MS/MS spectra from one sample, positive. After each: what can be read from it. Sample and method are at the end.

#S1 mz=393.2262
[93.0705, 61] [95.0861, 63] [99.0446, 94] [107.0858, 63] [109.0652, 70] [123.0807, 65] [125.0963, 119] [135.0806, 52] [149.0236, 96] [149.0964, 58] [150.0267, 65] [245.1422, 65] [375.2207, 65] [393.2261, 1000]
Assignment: Ion formula probably C22H33O6+. A better scan would help confirm this. Estimated probability 0.79. RT = 3.4 min.
Fragment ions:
  393.2261 precursor
  149.0964 C10H13O+
  149.0236 C8H5O3+
  135.0806 C9H11O+
  109.0652 C7H9O+
  107.0858 C8H11+
  99.0446 C5H7O2+
  95.0861 C7H11+
  93.0705 C7H9+
Chance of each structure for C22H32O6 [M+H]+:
  Akaeolide, CCCC1C(=O)C2CCC3(C)CC(C)C(O3)C(O)C=C(C)C(=O)CC1OC2=O: 10%
  Mangromicin B, CCCC1C(O)=C2CCC3(C)CC(C)C(O3)C(O)C=C(C)C(=O)CC1OC2=O: 3%
  not listed: 87%

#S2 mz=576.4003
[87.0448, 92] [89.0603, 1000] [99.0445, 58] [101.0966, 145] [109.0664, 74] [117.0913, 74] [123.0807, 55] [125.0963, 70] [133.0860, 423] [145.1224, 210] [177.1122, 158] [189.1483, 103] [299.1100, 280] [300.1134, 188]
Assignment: By mass alone: 117.0913 C6H13O2+, 101.0966 C6H13O+, 99.0445 C5H7O2+, 89.0603 C4H9O2+, 87.0448 C4H7O2+. Possible markers: 89.0603 (polyethylene glycol unit). Formula: undetermined. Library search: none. RT = 3.5 min

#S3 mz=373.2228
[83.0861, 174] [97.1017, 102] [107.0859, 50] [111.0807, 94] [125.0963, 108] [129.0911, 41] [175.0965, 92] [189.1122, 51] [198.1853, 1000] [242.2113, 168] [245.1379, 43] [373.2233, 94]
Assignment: Ion formula C19H33O7+; adduct and structure open. Another ion of the same compound would help confirm this. Much of the strong signal is not assigned to this ion. RT = 3.6 min

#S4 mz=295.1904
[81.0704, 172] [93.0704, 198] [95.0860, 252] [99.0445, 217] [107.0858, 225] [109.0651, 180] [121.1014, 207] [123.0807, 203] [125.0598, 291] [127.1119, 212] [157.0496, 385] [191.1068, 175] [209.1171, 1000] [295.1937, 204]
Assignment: C17H27O4+; most likely C17H26O4 as [M+H]+. No structure assigned. Estimated probability 0.89. RT = 3.5 min.
Fragment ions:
  295.1937 precursor
  209.1171 C12H17O3+
  191.1068 C12H15O2+
  157.0496 C7H9O4+
  127.1119 C8H15O+
  125.0598 C7H9O2+
  121.1014 C9H13+
  109.0651 C7H9O+
  107.0858 C8H11+
  99.0445 C5H7O2+
  95.0860 C7H11+
  93.0704 C7H9+
  81.0704 C6H9+

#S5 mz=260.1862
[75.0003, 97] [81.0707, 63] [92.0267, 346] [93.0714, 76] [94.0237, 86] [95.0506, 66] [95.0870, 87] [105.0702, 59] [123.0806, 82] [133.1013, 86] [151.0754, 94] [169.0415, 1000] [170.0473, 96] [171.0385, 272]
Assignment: Ion formula probably C13H26NO4+. A better scan would help confirm this. Much of the strong signal is not assigned to this ion. RT = 3.2 min

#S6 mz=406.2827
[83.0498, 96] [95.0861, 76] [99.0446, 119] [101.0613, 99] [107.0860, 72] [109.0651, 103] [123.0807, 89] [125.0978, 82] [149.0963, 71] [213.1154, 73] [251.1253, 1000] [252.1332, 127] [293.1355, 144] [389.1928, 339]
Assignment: By mass alone: 149.0963 C10H13O+, 109.0651 C7H9O+, 107.0860 C8H11+, 99.0446 C5H7O2+, 95.0861 C7H11+, 83.0498 C5H7O+. Formula: undetermined. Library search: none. RT = 3.3 min

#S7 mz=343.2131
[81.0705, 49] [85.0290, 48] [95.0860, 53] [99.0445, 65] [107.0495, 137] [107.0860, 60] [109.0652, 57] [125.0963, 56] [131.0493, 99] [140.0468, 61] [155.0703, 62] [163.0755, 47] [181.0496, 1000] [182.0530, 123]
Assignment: Ion formula probably C18H31O6+. Another ion of the same compound would help confirm this. Estimated probability 0.58. RT = 3.3 min.
Fragment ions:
  181.0496 C9H9O4+
  163.0755 C10H11O2+
  155.0703 C8H11O3+
  131.0493 C9H7O+
  109.0652 C7H9O+
  107.0860 C8H11+
  107.0495 C7H7O+
  99.0445 C5H7O2+
  95.0860 C7H11+
  85.0290 C4H5O2+
  81.0705 C6H9+

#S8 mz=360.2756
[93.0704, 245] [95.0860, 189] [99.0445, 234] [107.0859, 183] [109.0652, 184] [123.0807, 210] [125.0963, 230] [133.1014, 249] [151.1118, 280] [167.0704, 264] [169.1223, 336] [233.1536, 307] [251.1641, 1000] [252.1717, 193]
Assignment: By mass alone: 133.1014 C10H13+, 109.0652 C7H9O+, 107.0859 C8H11+, 99.0445 C5H7O2+, 95.0860 C7H11+, 93.0704 C7H9+. Candidate ion formulas, none certain: C19H38NO5+ 0.23. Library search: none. RT = 3.5 min

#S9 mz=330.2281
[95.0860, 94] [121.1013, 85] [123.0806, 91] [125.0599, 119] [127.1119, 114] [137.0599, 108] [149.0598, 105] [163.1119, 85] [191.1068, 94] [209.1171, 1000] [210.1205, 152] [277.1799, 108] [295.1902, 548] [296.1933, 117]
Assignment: C17H32NO5+; most likely C17H28O5 as [M+NH4]+. No structure assigned. Much of the strong signal is not assigned to this ion. RT = 3.5 min

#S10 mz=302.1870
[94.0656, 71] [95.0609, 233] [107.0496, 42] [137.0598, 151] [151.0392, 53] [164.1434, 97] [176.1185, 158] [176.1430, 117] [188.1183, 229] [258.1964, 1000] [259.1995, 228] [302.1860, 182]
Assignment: Candidate ion formulas, none certain: C17H24N3O2+ 0.60. Top candidate: [M+H]+ of C17H23N3O2. Assuming C17H24N3O2+: fragments: 258.1964 C16H24N3+, 188.1183 C11H14N3+, 176.1430 C12H18N+, 176.1185 C10H14N3+, 164.1434 C11H18N+, 137.0598 C8H9O2+, 107.0496 C7H7O+, 95.0609 C5H7N2+, 94.0656 C6H8N+. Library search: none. RT = 3.3 min

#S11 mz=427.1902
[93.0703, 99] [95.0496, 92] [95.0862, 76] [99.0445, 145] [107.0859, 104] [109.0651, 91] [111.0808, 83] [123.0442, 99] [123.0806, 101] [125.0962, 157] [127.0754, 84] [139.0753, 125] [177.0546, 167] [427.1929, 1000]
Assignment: By mass alone: 123.0442 C7H7O2+, 111.0808 C7H11O+, 109.0651 C7H9O+, 107.0859 C8H11+, 99.0445 C5H7O2+, 95.0862 C7H11+, 95.0496 C6H7O+, 93.0703 C7H9+. Formula: undetermined. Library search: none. RT = 3.5 min

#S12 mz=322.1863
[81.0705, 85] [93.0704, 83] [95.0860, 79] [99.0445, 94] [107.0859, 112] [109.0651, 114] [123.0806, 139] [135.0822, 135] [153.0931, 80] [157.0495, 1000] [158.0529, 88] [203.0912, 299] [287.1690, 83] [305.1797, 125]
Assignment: C14H28NO7+; most likely C14H24O7 as [M+NH4]+. No structure assigned. A better scan would help confirm this. Estimated probability 0.78. RT = 3.5 min.
Fragment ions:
  203.0912 C9H15O5+
  157.0495 C7H9O4+
  109.0651 C7H9O+
  107.0859 C8H11+
  99.0445 C5H7O2+
  95.0860 C7H11+
  93.0704 C7H9+
  81.0705 C6H9+

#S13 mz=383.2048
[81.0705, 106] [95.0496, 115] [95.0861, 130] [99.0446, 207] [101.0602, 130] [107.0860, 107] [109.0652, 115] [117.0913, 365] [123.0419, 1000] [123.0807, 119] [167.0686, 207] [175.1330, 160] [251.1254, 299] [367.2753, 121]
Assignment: By mass alone: 117.0913 C6H13O2+, 109.0652 C7H9O+, 107.0860 C8H11+, 101.0602 C5H9O2+, 99.0446 C5H7O2+, 95.0861 C7H11+, 95.0496 C6H7O+, 81.0705 C6H9+. Candidate ion formulas, none certain: C18H32NaO7+ 0.37. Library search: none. RT = 3.3 min

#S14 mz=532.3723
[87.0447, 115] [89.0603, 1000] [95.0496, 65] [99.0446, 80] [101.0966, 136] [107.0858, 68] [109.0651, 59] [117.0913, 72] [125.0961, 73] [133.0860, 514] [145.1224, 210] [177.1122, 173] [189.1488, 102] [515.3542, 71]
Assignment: By mass alone: 133.0860 C6H13O3+, 117.0913 C6H13O2+, 109.0651 C7H9O+, 107.0858 C8H11+, 101.0966 C6H13O+, 99.0446 C5H7O2+, 95.0496 C6H7O+, 89.0603 C4H9O2+, 87.0447 C4H7O2+. Possible markers: 133.0860 (polyethylene glycol unit), 89.0603 (polyethylene glycol unit). Formula: undetermined. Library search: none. RT = 3.4 min

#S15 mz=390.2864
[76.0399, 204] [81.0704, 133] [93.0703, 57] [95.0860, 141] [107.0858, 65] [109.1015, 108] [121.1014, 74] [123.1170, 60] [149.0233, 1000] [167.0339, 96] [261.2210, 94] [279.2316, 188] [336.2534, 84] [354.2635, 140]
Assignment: By mass alone: 123.1170 C9H15+, 121.1014 C9H13+, 109.1015 C8H13+, 107.0858 C8H11+, 95.0860 C7H11+, 93.0703 C7H9+, 81.0704 C6H9+, 76.0399 C2H6NO2+. Formula: undetermined. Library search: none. RT = 3.5 min

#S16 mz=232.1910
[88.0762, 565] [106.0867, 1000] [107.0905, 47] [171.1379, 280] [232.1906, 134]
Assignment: Likely N,N-bis(2-hydroxyethyl)octanamide, CCCCCCCC(=O)N(CCO)CCO (C12H25NO3, [M+H]+). Likely class: Fatty Acyls. Estimated probability 0.78. RT = 3.3 min.
Fragment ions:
  232.1906 precursor
  171.1379 C10H19O2+
  106.0867 C4H12NO2+
  88.0762 C4H10NO+
Chance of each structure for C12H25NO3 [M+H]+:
  N,N-bis(2-hydroxyethyl)octanamide, CCCCCCCC(=O)N(CCO)CCO: 78%
  not listed: 22%

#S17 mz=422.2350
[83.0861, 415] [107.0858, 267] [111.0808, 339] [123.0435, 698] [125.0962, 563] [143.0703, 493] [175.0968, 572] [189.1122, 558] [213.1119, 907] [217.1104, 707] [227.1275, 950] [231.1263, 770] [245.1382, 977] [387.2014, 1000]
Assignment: By mass alone: 111.0808 C7H11O+, 107.0858 C8H11+, 83.0861 C6H11+. Formula: undetermined. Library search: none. RT = 3.5 min

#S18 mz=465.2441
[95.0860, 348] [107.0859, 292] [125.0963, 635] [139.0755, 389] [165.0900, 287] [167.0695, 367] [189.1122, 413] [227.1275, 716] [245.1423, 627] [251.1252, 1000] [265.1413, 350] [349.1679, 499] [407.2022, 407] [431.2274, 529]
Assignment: By mass alone: 107.0859 C8H11+, 95.0860 C7H11+. Formula: undetermined. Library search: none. RT = 3.5 min

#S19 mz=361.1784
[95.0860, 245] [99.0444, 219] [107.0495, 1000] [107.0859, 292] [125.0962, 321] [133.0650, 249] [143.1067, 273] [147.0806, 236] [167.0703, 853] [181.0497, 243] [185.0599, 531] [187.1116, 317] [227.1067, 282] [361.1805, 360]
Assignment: By mass alone: 107.0859 C8H11+, 107.0495 C7H7O+, 99.0444 C5H7O2+, 95.0860 C7H11+. Candidate ion formulas, none certain: C17H30O6P+ 0.40; C24H25O3+ 0.15. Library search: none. RT = 3.3 min

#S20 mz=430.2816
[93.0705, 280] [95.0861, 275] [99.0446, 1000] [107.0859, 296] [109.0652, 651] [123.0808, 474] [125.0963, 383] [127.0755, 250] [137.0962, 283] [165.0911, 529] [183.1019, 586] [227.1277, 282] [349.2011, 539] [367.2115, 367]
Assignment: By mass alone: 127.0755 C7H11O2+, 109.0652 C7H9O+, 107.0859 C8H11+, 99.0446 C5H7O2+, 95.0861 C7H11+, 93.0705 C7H9+. Candidate ion formulas, none certain: C22H40NO7+ 0.34. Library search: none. RT = 3.3 min

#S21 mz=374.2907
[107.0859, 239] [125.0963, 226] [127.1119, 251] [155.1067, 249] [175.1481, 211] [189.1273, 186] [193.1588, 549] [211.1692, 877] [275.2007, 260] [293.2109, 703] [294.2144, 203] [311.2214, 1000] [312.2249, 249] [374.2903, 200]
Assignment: Ion formula probably C20H40NO5+. This spectrum alone may not be enough to confirm it. Estimated probability 0.58. RT = 3.4 min.
Fragment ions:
  374.2903 precursor
  311.2214 C18H31O4+
  293.2109 C18H29O3+
  275.2007 C18H27O2+
  211.1692 C13H23O2+
  193.1588 C13H21O+
  189.1273 C13H17O+
  175.1481 C13H19+
  155.1067 C9H15O2+
  127.1119 C8H15O+
  107.0859 C8H11+

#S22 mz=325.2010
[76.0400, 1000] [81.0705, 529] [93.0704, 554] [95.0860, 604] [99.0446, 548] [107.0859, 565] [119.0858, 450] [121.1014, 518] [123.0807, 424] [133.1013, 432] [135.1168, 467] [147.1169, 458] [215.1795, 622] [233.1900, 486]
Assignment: Ion formula C18H29O5+; adduct and structure open. A better scan would help confirm this. Estimated probability 0.95. RT = 3.3 min.
Fragment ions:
  233.1900 C16H25O+
  215.1795 C16H23+
  147.1169 C11H15+
  135.1168 C10H15+
  133.1013 C10H13+
  121.1014 C9H13+
  119.0858 C9H11+
  107.0859 C8H11+
  99.0446 C5H7O2+
  95.0860 C7H11+
  93.0704 C7H9+
  81.0705 C6H9+

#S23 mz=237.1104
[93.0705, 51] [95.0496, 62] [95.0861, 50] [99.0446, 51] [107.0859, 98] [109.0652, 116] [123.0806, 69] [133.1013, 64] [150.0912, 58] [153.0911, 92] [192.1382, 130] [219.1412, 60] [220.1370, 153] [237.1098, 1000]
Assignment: Ion formula probably C11H18NaO4+. This spectrum alone may not be enough to confirm it. Estimated probability 0.68. RT = 3.2 min.
Fragment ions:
  237.1098 precursor
  153.0911 C9H13O2+
  133.1013 C10H13+
  109.0652 C7H9O+
  107.0859 C8H11+
  99.0446 C5H7O2+
  95.0861 C7H11+
  95.0496 C6H7O+
  93.0705 C7H9+

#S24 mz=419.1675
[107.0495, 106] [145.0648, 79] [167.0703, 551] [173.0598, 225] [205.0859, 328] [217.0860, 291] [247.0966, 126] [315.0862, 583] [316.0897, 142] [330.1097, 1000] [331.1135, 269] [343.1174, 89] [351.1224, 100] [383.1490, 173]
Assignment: Likely syringaresinol, COc1cc(C2OCC3C(c4cc(OC)c(O)c(OC)c4)OCC23)cc(OC)c1O or a close isomer (C22H26O8, [M+H]+). Estimated probability 0.79. RT = 3.3 min.
Fragment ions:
  383.1490 C22H23O6+
  351.1224 C21H19O5+
  343.1174 C19H19O6+
  330.1097 C18H18O6+•
  315.0862 C17H15O6+
  247.0966 C14H15O4+
  217.0860 C13H13O3+
  205.0859 C12H13O3+
  173.0598 C11H9O2+
  167.0703 C9H11O3+
  145.0648 C10H9O+
  107.0495 C7H7O+
Chance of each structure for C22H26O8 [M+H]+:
  syringaresinol, COc1cc(C2OCC3C(c4cc(OC)c(O)c(OC)c4)OCC23)cc(OC)c1O: 33%
  not listed: 67%

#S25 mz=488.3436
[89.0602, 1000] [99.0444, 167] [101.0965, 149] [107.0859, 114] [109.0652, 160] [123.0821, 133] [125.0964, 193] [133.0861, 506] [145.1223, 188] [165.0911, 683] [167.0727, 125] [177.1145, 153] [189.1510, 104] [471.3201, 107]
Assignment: C22H50NO10+; most likely C22H46O10 as [M+NH4]+. No structure assigned. Likely class: Organooxygen compounds. Estimated probability 0.85. RT = 3.4 min.
Fragment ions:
  189.1510 C13H19N+•
  177.1145 C11H15NO+•
  167.0727 C12H9N+•
  165.0911 C10H13O2+
  145.1223 C8H17O2+
  133.0861 C6H13O3+
  109.0652 C7H9O+
  107.0859 C8H11+
  101.0965 C6H13O+
  99.0444 C5H7O2+
  89.0602 C4H9O2+
Chance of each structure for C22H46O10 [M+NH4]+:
  CCCCOCCOCCOCCOCCOCCOCCOCCOCCOCCO: 38%
  CC(C)COCCOCCOCCOCCOCCOCCOCCOCCOCCO: 4%
  CCC(C)OCCOCCOCCOCCOCCOCCOCCOCCOCCO: 3%
  not listed: 55%

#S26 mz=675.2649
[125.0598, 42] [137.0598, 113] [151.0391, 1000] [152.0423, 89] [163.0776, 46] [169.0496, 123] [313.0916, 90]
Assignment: Tentatively COc1cc(CC(CO)C(CO)Cc2ccc(OC3OC(COC(=O)c4ccc(O)c(OC)c4)C(O)C(O)C3O)c(OC)c2)ccc1O or a related isomer (C34H42O14, [M+H]+). Likely class: Lignan glycosides. Estimated probability 0.52. RT = 3.2 min.
Fragment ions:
  313.0916 C14H17O8+
  169.0496 C8H9O4+
  151.0391 C8H7O3+
  137.0598 C8H9O2+
  125.0598 C7H9O2+
Chance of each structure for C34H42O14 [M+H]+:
  COc1cc(CC(CO)C(CO)Cc2ccc(OC3OC(COC(=O)c4ccc(O)c(OC)c4)C(O)C(O)C3O)c(OC)c2)ccc1O: 41%
  not listed: 59%

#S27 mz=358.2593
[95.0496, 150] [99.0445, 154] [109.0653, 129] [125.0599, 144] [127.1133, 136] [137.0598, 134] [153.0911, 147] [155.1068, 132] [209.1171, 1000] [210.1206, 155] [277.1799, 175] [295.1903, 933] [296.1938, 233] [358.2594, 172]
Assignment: Ion formula probably C19H36NO5+. This spectrum alone may not be enough to confirm it. Estimated probability 0.62. RT = 3.5 min.
Fragment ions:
  358.2594 precursor
  295.1903 C17H27O4+
  277.1799 C17H25O3+
  155.1068 C9H15O2+
  153.0911 C9H13O2+
  137.0598 C8H9O2+
  125.0599 C7H9O2+
  109.0653 C7H9O+
  99.0445 C5H7O2+
  95.0496 C6H7O+

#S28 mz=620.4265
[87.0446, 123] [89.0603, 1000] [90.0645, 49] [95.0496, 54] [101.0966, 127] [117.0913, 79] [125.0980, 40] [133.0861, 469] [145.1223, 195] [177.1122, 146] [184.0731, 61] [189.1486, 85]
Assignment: By mass alone: 133.0861 C6H13O3+, 117.0913 C6H13O2+, 101.0966 C6H13O+, 95.0496 C6H7O+, 89.0603 C4H9O2+, 87.0446 C4H7O2+. Possible markers: 133.0861 (polyethylene glycol unit), 89.0603 (polyethylene glycol unit). Formula: undetermined. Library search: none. RT = 3.5 min

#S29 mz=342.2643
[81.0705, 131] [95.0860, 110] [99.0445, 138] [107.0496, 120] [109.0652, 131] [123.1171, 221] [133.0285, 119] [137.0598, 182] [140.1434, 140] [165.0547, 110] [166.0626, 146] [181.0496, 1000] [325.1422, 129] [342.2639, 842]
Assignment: Ion formula probably C19H36NO4+. Estimated probability 0.58. RT = 3.3 min.
Fragment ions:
  342.2639 precursor
  166.0626 C9H10O3+•
  165.0547 C9H9O3+
  140.1434 C9H18N+
  137.0598 C8H9O2+
  133.0285 C8H5O2+
  123.1171 C9H15+
  109.0652 C7H9O+
  107.0496 C7H7O+
  99.0445 C5H7O2+
  95.0860 C7H11+
  81.0705 C6H9+

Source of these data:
Species: Homo sapiens
Acquired on: Q Exactive
Preparation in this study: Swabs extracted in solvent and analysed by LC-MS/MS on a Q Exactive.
Material: skin swab
Study: MS Group 3 through 3
Tags: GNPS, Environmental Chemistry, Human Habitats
